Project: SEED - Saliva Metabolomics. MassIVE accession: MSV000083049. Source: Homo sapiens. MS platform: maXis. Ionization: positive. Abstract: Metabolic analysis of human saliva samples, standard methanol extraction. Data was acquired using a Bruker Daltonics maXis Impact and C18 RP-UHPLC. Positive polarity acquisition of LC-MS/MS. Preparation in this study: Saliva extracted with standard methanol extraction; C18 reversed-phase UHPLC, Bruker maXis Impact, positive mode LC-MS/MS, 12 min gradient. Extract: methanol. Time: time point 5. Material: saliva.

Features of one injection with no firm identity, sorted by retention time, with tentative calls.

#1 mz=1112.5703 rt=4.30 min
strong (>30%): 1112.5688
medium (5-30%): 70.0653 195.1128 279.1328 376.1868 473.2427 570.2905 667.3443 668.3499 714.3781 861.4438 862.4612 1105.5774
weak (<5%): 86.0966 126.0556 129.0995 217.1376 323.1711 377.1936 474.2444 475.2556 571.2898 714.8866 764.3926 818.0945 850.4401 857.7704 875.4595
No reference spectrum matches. No formula scored well. Small ions: 126.0556 C6H8NO2+, 86.0966 C5H12N+, 70.0653 C4H8N+. Commonly read as 86.0966 (leucine or isoleucine immonium), 70.0653 (proline immonium), though other structures fit.

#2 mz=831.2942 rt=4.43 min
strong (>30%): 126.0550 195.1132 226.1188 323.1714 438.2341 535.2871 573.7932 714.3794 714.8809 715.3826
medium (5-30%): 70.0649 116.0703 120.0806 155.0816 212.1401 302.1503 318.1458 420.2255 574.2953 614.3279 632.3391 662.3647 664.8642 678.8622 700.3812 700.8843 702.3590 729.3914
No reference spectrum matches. No formula scored well. Small ions: 120.0806 C8H10N+, 116.0703 C5H10NO2+, 70.0649 C4H8N+. Commonly read as 120.0806 (phenylalanine immonium), 70.0649 (proline immonium), though other structures fit.

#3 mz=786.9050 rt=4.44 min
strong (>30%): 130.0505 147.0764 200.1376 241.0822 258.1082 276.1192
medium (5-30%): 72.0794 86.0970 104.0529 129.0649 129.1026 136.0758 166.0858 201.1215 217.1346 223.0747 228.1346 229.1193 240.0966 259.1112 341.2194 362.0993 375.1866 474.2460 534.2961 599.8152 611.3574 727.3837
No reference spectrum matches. No formula scored well. Small ions: 130.0505 C5H8NO3+, 86.0970 C5H12N+.

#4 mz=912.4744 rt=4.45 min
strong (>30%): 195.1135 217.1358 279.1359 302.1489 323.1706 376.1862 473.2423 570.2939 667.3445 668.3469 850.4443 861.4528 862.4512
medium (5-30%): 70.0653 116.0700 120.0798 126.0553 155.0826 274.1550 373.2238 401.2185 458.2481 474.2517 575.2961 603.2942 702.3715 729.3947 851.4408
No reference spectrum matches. No formula scored well. Small ions: 116.0700 C5H10NO2+, 70.0653 C4H8N+. Commonly read as 70.0653 (proline immonium), though other structures fit.

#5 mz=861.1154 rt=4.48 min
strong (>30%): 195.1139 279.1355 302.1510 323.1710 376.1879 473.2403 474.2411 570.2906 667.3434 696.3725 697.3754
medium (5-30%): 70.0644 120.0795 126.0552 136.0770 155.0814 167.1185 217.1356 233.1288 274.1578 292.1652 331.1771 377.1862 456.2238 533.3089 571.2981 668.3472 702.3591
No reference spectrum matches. No formula scored well. Small ions: 167.1185 C9H15N2O+, 70.0644 C4H8N+. Commonly read as 70.0644 (proline immonium), though other structures fit.

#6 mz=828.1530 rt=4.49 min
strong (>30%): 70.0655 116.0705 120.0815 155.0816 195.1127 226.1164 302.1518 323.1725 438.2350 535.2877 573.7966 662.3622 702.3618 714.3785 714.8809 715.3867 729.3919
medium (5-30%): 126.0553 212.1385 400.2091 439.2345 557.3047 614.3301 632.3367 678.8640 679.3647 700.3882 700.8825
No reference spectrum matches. No formula scored well. Small ions: 120.0815 C8H10N+, 116.0705 C5H10NO2+, 70.0655 C4H8N+. Commonly read as 120.0815 (phenylalanine immonium), 70.0655 (proline immonium), though other structures fit.

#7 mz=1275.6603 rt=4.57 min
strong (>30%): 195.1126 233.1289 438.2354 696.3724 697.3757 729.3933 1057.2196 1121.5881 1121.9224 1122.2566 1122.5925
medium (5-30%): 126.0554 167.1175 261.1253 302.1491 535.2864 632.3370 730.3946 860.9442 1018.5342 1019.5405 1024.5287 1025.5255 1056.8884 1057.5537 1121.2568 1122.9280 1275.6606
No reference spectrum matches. No formula scored well. Small ions: 126.0554 C6H8NO2+.

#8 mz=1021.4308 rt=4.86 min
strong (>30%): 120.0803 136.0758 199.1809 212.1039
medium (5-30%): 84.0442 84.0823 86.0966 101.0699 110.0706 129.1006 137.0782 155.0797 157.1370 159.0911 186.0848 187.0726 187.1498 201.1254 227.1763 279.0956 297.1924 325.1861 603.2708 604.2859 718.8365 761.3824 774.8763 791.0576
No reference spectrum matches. No formula scored well. Small ions: 159.0911 C10H11N2+, 120.0803 C8H10N+, 110.0706 C5H8N3+, 101.0699 C4H9N2O+, 86.0966 C5H12N+, 84.0442 C4H6NO+. Commonly read as 120.0803 (phenylalanine immonium), 110.0706 (histidine immonium), 86.0966 (leucine or isoleucine immonium), though other structures fit.

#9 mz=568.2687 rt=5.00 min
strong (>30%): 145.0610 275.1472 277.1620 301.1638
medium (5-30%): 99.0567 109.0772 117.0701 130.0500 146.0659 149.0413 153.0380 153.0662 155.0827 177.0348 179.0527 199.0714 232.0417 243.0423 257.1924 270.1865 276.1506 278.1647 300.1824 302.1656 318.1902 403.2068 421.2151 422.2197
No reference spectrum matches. No formula scored well. Small ions: 130.0500 C5H8NO3+, 117.0701 C9H9+.

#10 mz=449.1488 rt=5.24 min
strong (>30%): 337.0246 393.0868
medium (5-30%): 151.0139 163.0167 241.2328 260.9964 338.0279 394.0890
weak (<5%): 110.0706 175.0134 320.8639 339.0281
Tentative composition C19H31O8P2+. A better scan would help confirm this.
Candidates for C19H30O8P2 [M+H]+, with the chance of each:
  CC(C)(C)c1ccc(OP2(=O)OCC3(COP(=O)(O)OC3)CO2)c(C(C)(C)C)c1 (0.32)
  something else (0.68)
Peak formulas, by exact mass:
  m/z 393.0868 C15H23O8P2+ loss of C4H8
  m/z 337.0246 C11H15O8P2+

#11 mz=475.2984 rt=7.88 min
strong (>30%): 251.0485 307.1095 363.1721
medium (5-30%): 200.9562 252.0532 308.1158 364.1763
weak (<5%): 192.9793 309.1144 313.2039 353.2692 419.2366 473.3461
Ion C28H44O4P+, likely [M+H]+ of C28H43O4P; structure open. Class: Organic phosphoric acids and derivatives.
Candidates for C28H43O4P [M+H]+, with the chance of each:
  bis(2,4-ditert-butylphenyl) hydrogen phosphate, CC(C)(C)c1ccc(OP(=O)(O)Oc2ccc(C(C)(C)C)cc2C(C)(C)C)c(C(C)(C)C)c1 (0.30)
  bis(2,6-ditert-butylphenyl) hydrogen phosphate, CC(C)(C)c1cccc(C(C)(C)C)c1OP(=O)(O)Oc1c(C(C)(C)C)cccc1C(C)(C)C (0.07)
  CC(C)(C)CC(C)(C)c1ccc(OP(=O)(O)Oc2ccc(C(C)(C)CC(C)(C)C)cc2)cc1 (0.04)
  bis(3,5-ditert-butylphenyl) hydrogen phosphate, CC(C)(C)c1cc(OP(=O)(O)Oc2cc(C(C)(C)C)cc(C(C)(C)C)c2)cc(C(C)(C)C)c1 (0.03)
  something else (0.56)
Peak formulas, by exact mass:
  m/z 419.2366 C24H36O4P+ loss of C4H8
  m/z 363.1721 C20H28O4P+
  m/z 307.1095 C16H20O4P+

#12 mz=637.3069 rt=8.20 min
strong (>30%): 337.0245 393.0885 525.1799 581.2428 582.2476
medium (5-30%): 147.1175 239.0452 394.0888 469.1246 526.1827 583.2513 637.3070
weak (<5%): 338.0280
Tentative composition C33H51O8P2+.
Candidates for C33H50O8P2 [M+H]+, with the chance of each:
  CC(C)(C)c1ccc(OP2(=O)OCC3(CO2)COP(=O)(Oc2ccc(C(C)(C)C)cc2C(C)(C)C)OC3)c(C(C)(C)C)c1 (0.47)
  something else (0.53)
Peak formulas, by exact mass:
  m/z 637.3070 precursor
  m/z 581.2428 C29H43O8P2+ loss of C4H8
  m/z 525.1799 C25H35O8P2+
  m/z 393.0885 C15H23O8P2+
  m/z 147.1175 C11H15+

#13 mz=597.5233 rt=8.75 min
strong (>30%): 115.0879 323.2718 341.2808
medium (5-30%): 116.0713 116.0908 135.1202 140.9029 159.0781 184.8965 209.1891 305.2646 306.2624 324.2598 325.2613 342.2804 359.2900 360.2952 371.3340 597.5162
Composition C35H69N2O5+; not identified further. A better scan would help confirm this.

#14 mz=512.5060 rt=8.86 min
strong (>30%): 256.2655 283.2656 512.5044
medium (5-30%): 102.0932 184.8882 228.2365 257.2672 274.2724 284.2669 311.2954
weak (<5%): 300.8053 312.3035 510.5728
Composition C32H66NO3+; not identified further. A better scan would help confirm this.

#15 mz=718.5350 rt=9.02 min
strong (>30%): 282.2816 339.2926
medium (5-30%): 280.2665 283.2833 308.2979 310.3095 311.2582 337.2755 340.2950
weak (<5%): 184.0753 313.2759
Tentative composition C39H77NO8P+. A better scan would help confirm this.

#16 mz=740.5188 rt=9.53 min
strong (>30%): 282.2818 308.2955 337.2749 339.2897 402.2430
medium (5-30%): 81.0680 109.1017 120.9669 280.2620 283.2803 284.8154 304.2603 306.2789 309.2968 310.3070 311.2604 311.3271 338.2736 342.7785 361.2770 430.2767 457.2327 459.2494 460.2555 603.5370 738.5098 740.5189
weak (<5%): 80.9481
Ion C39H76NNaO8P+, likely [M+Na]+ of C39H76NO8P; structure open. Class: Glycerophospholipids. This ion alone may not settle the call.
Peak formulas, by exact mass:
  m/z 740.5189 precursor
  m/z 457.2327 C21H39NaO7P+
  m/z 361.2770 C26H35N+•
  m/z 339.2897 C21H39O3+
  m/z 337.2749 C21H37O3+
  m/z 308.2955 C20H38NO+
  m/z 304.2603 C18H35NNaO+
  m/z 109.1017 C8H13+

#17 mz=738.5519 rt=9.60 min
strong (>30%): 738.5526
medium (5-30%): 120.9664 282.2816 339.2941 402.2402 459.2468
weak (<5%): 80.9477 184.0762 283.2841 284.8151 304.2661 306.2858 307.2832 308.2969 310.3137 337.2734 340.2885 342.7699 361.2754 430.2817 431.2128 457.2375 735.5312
Composition C40H77NNaO9+; not identified further. This ion alone may not settle the call.

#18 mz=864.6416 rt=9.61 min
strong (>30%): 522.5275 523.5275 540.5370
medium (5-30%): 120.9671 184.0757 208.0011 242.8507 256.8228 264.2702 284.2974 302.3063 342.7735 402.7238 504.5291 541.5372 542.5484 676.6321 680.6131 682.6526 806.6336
A weak lead: Hex2Cer 34:0;O2, C46H89NO13, [M+H]+.
Peak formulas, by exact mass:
  m/z 806.6336 C44H88NO11+ loss of C2H2O2
  m/z 542.5484 C34H72NO3+
  m/z 540.5370 C34H70NO3+
  m/z 522.5275 C34H68NO2+
  m/z 302.3063 C18H40NO2+
  m/z 264.2702 C18H34N+
  m/z 184.0757 C12H10NO+

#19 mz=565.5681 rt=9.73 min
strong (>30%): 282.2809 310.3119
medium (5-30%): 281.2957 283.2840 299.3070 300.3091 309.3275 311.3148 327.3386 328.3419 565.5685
[M+H]+ of C36H72N2O2; probably N-[2-(hexadecanoylamino)ethyl]octadecanamide, CCCCCCCCCCCCCCCCCC(=O)NCCNC(=O)CCCCCCCCCCCCCCC or a near isomer. Class: Fatty Acyls.
Candidates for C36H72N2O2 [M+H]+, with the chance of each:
  N-[2-(hexadecanoylamino)ethyl]octadecanamide, CCCCCCCCCCCCCCCCCC(=O)NCCNC(=O)CCCCCCCCCCCCCCC (0.73)
  something else (0.27)
Peak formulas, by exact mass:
  m/z 565.5685 precursor
  m/z 327.3386 C20H43N2O+
  m/z 310.3119 C20H40NO+
  m/z 309.3275 C20H41N2+
  m/z 299.3070 C18H39N2O+
  m/z 282.2809 C18H36NO+
  m/z 281.2957 C18H37N2+
